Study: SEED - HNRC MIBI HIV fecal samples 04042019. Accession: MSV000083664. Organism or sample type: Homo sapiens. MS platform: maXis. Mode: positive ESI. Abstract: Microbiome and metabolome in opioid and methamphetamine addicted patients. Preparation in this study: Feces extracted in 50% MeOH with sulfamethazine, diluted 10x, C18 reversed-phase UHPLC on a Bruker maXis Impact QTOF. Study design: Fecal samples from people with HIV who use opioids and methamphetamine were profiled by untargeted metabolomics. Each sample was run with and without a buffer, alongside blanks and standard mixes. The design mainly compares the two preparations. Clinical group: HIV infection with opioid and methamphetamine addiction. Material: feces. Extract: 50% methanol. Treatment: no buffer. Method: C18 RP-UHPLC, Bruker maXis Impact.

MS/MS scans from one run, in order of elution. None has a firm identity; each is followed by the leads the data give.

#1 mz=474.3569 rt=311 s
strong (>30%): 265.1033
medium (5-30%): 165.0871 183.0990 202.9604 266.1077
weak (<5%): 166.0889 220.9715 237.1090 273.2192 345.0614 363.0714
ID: Best ion formula, uncertain: C29H48NO4+. This scan alone may not settle the call. Much of the strong signal is not assigned to this ion.

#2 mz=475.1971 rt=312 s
strong (>30%): 265.1033 [C12H18NaO5+]
medium (5-30%): 165.0878 [C8H14NaO2+] 183.0980 [C8H16NaO3+] 202.9608 [C4H4NaO6S+] 266.1080
weak (<5%): 161.1333 220.9736 237.1059
ID: Ion C20H36NaO9S+, likely [M+Na]+ of C20H36O9S; structure open. Class: Fatty Acyls. Confidence 0.85.

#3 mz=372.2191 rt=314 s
strong (>30%): 132.0101 [C4H6NO2S+] 276.2326 294.2426
medium (5-30%): 93.0693 [C7H9+] 105.0692 [C8H9+] 109.0994 [C8H13+] 119.0836 [C9H11+] 133.0999 [C10H13+] 274.2190 [C15H32NOS+ (C4H2O3 lost)] 292.2246 [C18H30NO2+ (CH4O2S lost)] 295.2479 310.1827 [C17H28NO2S+ (C2H6O2 lost)] 324.1979 [C18H30NO2S+ (CH4O2 lost)] 336.1984
ID: Best ion formula, uncertain: C19H34NO4S+. This scan alone may not settle the call. Confidence 0.89.
